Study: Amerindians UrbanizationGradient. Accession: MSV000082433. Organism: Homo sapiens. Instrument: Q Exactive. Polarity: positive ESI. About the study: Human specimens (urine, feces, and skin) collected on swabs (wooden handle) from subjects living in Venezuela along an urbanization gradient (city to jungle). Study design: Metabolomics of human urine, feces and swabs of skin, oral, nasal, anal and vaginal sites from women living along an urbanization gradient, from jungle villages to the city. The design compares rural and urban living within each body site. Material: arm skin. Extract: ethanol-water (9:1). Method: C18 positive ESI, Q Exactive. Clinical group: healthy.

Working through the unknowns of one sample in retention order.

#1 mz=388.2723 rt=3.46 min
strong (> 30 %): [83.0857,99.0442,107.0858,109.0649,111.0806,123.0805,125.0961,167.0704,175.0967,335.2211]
Low-mass fragments fit 111.0806 C7H11O+, 107.0858 C8H11+, 83.0857 C6H11+.

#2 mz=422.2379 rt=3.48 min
strong (> 30 %): [83.0857 [C6H11+],125.0961,175.0967 [C8H15O4+],189.1123 [C9H17O4+],213.1122 [C11H17O4+],217.1071 [C10H17O5+],227.1279 [C12H19O4+],231.1228 [C11H19O5+],245.1384 [C12H21O5+],387.2017 [C19H31O8+ loss of H2O + NH3]]
Best ion formula, uncertain: C19H36NO9+.

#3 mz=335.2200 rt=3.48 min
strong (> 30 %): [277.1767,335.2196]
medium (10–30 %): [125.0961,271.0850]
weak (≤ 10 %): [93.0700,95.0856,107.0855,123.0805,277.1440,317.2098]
Low-mass fragments fit 107.0855 C8H11+, 95.0856 C7H11+, 93.0700 C7H9+.

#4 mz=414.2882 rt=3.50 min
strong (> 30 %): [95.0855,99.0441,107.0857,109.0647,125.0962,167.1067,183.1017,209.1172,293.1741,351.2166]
Low-mass fragments fit 107.0857 C8H11+, 95.0855 C7H11+.

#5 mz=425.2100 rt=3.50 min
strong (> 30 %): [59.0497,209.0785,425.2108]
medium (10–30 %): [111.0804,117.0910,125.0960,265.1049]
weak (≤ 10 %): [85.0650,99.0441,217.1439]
Low-mass fragments fit 85.0650 C5H9O+, 59.0497 C3H7O+.

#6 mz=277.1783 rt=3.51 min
strong (> 30 %): [157.0498,189.1122,277.1773 [precursor]]
medium (10–30 %): [93.0701 [C7H9+],95.0856 [C7H11+],99.0442 [C5H7O2+],107.0856 [C8H11+],125.0961,133.1013,145.1012 [C11H13+]]
Best ion formula, uncertain: C15H26NaO3+.

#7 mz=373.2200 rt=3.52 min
strong (> 30 %): [55.0548 [C4H7+],83.0857 [C6H11+],97.1013 [C7H13+],111.0805 [C7H11O+],125.0962,175.0967 [C8H15O4+]]
medium (10–30 %): [107.0857 [C8H11+],129.0910 [C7H13O2+],189.1123 [C9H17O4+],245.1378 [C12H21O5+]]
Best ion formula, uncertain: C19H33O7+.

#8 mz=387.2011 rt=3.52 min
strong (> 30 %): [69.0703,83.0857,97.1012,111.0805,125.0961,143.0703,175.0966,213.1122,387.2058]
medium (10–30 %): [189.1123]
Ranked ion formulas (unconfirmed): C19H31O8+ (score 0.77, explains 96%). If C19H31O8+: fragments: 213.1122 C11H17O4+, 189.1123 C9H17O4+, 175.0966 C8H15O4+, 143.0703 C7H11O3+, 111.0805 C7H11O+, 97.1012 C7H13+, 83.0857 C6H11+, 69.0703 C5H9+.

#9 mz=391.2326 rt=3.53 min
strong (> 30 %): [83.0857 [C6H11+],97.1013 [C7H13+],111.0805 [C7H11O+],125.0961,149.0235 [C8H5O3+],175.0966 [C8H15O4+],217.1436 [C11H21O4+],231.1227 [C11H19O5+],245.1382 [C12H21O5+],373.2227 [C19H33O7+ loss of H2O]]
Best ion formula, uncertain: C19H35O8+.

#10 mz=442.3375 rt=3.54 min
strong (> 30 %): [59.0496 [C3H7O+],117.0910 [C6H13O2+]]
medium (10–30 %): [175.1331 [C9H19O3+]]
weak (≤ 10 %): [57.0340 [C3H5O+],233.1749 [C12H25O4+]]
[M+NH4]+ of C21H44O8, probably PPG (7), CC(O)COC(C)COC(C)COC(C)COC(C)COC(C)COC(C)CO. Class: Organooxygen compounds.
Candidates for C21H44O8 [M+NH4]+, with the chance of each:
- PPG (7), CC(O)COC(C)COC(C)COC(C)COC(C)COC(C)COC(C)CO (0.85)
- CC(O)COCC(C)OCC(C)OCC(C)OCC(C)OCC(C)OCC(C)O (0.03)
- not listed (0.12)

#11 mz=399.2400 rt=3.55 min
strong (> 30 %): [399.2362 [precursor]]
medium (10–30 %): [99.0441 [C5H7O2+],125.0959,183.1000,239.1254]
weak (≤ 10 %): [81.0701 [C6H9+],107.0856 [C8H11+],109.0650 [C7H9O+],137.0599 [C8H9O2+],217.1433 [C11H21O4+]]
Likely formula C21H34O7 ([M+H]+, ion C21H35O7+).

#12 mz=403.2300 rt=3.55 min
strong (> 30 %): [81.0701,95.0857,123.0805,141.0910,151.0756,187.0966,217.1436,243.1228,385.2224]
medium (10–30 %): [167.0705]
Low-mass fragments fit 95.0857 C7H11+, 81.0701 C6H9+.

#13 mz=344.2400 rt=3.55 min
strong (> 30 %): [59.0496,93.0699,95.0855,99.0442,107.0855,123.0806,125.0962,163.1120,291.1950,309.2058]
Low-mass fragments fit 107.0855 C8H11+, 95.0855 C7H11+, 93.0699 C7H9+, 59.0496 C3H7O+.

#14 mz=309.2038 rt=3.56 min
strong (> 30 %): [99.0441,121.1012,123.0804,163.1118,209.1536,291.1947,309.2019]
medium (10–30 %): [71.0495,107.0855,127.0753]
Precursor loses H2O to 291.1947. Low-mass fragments fit 107.0855 C8H11+, 71.0495 C4H7O+. Ranked ion formulas (unconfirmed): C16H30NaO4+ (score 0.27, explains 100%).

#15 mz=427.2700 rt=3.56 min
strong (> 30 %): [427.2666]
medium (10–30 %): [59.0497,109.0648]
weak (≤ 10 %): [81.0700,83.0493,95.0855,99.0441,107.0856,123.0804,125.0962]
Ranked ion formulas (unconfirmed): C23H39O7+ (score 0.52, explains 100%). If C23H39O7+: fragments: 109.0648 C7H9O+, 107.0856 C8H11+, 99.0441 C5H7O2+, 95.0855 C7H11+, 83.0493 C5H7O+, 81.0700 C6H9+, 59.0497 C3H7O+. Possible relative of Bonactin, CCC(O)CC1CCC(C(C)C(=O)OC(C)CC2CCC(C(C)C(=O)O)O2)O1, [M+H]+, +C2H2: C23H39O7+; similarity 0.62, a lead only.

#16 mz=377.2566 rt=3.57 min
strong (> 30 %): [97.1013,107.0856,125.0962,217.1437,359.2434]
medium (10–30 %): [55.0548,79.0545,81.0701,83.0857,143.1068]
Low-mass fragments fit 107.0856 C8H11+, 97.1013 C7H13+, 83.0857 C6H11+, 81.0701 C6H9+, 79.0545 C6H7+, 55.0548 C4H7+. Ranked ion formulas (unconfirmed): C20H33N4O3+ (score 0.47, explains 100%).

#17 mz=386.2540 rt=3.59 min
strong (> 30 %): [333.2059 [C20H29O4+ loss of 2 H2O + NH3],351.2169 [C20H31O5+ loss of H2O + NH3]]
medium (10–30 %): [99.0441 [C5H7O2+],125.0961,167.1067 [C10H15O2+],183.1018 [C10H15O3+],189.1278 [C13H17O+],209.1172 [C12H17O3+],293.1744 [C17H25O4+ loss of C3H11NO2],315.1955 [C20H27O3+ loss of H9NO3]]
Best ion formula, uncertain: C20H36NO6+.

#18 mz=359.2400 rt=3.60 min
strong (> 30 %): [55.0548 [C4H7+],79.0545 [C6H7+],81.0701 [C6H9+],83.0857 [C6H11+],97.1012 [C7H13+],107.0856 [C8H11+],125.0961,359.2447 [precursor]]
medium (10–30 %): [95.0855 [C7H11+],143.1066 [C8H15O2+]]
Best ion formula, uncertain: C19H35O6+.

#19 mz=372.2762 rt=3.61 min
strong (> 30 %): [83.0857 [C6H11+],99.0441 [C5H7O2+],205.1227,223.1330,291.1949 [C18H27O3+ loss of C2H11NO2],309.2054 [C18H29O4+ loss of C2H9NO]]
medium (10–30 %): [107.0857 [C8H11+],109.0649 [C7H9O+],111.0805 [C7H11O+],125.0962]
Best ion formula, uncertain: C20H38NO5+. A better scan would help confirm this.

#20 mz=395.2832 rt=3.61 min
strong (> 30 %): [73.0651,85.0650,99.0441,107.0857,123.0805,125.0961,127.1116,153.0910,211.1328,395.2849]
Low-mass fragments fit 107.0857 C8H11+, 85.0650 C5H9O+, 73.0651 C4H9O+. Ranked ion formulas (unconfirmed): C20H43O5S+ (score 0.09, explains 100%).

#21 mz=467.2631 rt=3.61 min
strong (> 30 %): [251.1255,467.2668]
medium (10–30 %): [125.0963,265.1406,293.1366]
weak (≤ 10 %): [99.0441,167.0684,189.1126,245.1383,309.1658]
No confident match or formula.

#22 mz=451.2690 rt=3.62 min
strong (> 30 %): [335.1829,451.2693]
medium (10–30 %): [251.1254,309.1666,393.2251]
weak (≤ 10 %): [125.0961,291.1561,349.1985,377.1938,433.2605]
Best ion formula, uncertain: C25H39O7+. A better scan would help confirm this.

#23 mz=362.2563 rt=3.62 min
strong (> 30 %): [111.0806 [C7H11O+],157.0862 [C8H13O3+]]
medium (10–30 %): [95.0857 [C7H11+],97.0648 [C6H9O+],139.0755 [C8H11O2+],163.1120 [C11H15O+],203.1278 [C10H19O4+],249.1847 [C16H25O2+],327.1801]
weak (≤ 10 %): [139.1120 [C9H15O+]]
Likely formula C18H32O6 ([M+NH4]+, ion C18H36NO6+).

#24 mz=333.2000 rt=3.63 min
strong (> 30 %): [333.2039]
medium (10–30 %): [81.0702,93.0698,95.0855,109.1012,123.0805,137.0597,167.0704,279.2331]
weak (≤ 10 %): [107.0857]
Low-mass fragments fit 109.1012 C8H13+, 107.0857 C8H11+, 95.0855 C7H11+, 93.0698 C7H9+, 81.0702 C6H9+. Ranked ion formulas (unconfirmed): C15H29N2O6+ (score 0.10, explains 95%).

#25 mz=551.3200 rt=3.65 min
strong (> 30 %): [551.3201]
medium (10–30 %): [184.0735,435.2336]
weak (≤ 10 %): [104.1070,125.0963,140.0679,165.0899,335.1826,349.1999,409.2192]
Low-mass fragments fit 104.1070 C5H14NO+. Commonly read as 104.1070 (choline), though other structures fit.

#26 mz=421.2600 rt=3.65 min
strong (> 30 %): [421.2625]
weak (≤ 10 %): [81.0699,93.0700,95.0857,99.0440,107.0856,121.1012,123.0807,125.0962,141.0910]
Low-mass fragments fit 107.0856 C8H11+, 95.0857 C7H11+, 93.0700 C7H9+, 81.0699 C6H9+. Ranked ion formulas (unconfirmed): C24H37O6+ (score 0.50, explains 100%); C25H33N4O2+ (score 0.42, explains 100%). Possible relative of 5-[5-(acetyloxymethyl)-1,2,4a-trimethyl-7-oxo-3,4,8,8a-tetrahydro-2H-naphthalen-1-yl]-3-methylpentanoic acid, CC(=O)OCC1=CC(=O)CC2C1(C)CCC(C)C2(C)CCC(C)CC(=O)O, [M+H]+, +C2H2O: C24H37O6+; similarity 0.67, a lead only.

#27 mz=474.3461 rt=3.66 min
strong (> 30 %): [71.0495 [C4H7O+],99.0440,107.0854 [C8H11+],109.0649 [C7H9O+],109.1011 [C8H13+],123.0805,125.0962,143.1067,149.0962 [C10H13O+],163.1118 [C11H15O+]]
Best ion formula, uncertain: C31H44N3O+. Possibly formed in the source.

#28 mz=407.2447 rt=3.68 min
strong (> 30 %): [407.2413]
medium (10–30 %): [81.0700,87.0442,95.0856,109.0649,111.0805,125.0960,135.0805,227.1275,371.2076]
Low-mass fragments fit 95.0856 C7H11+, 87.0442 C4H7O2+, 81.0700 C6H9+. Ranked ion formulas (unconfirmed): C23H35O6+ (score 0.48, explains 94%).

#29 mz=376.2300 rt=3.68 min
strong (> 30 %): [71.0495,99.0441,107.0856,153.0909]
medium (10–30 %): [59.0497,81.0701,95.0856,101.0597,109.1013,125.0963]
Ranked ion formulas (unconfirmed): C16H35NNaO7+ (score 0.75, explains 100%); C22H34NO2S+ (score 0.24, explains 92%). The first would be C16H35NO7 as [M+Na]+. If C16H35NNaO7+: peaks explained: 153.0909 C9H13O2+, 109.1013 C8H13+, 107.0856 C8H11+, 101.0597 C5H9O2+, 99.0441 C5H7O2+, 95.0856 C7H11+, 81.0701 C6H9+, 71.0495 C4H7O+, 59.0497 C3H7O+.

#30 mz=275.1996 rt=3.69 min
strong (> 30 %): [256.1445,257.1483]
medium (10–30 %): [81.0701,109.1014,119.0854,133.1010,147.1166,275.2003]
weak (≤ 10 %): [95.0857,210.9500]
Ion formula C18H27O2+; adduct and structure open. Some main peaks are unassigned, so the spectrum may be mixed.
